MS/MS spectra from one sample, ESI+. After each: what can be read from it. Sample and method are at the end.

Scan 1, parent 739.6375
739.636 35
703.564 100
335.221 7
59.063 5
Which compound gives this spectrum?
Tentative composition C47H83N2O4+. Another ion of the same compound would help confirm this. Much of the strong signal is not assigned to this ion. RT = 8.6 min

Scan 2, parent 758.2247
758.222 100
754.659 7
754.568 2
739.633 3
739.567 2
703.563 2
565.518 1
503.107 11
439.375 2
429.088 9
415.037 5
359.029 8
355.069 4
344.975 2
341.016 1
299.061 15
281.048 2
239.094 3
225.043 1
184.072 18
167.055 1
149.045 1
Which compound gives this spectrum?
Likely siloxane background ion. RT = 8.6 min

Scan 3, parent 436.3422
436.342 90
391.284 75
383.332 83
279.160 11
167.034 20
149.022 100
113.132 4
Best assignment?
Losses from the precursor: C2H7N to 391.284. Fragment formulas: 391.284 C24H39O4+, 167.034 C8H7O4+, 149.022 C8H5O3+. Tentative composition C26H46NO4+. RT = 8.7 min

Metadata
Source: Mus musculus
Treatment: maternal Western diet plus BPA
Material: plasma
Time: 10 months
Dataset: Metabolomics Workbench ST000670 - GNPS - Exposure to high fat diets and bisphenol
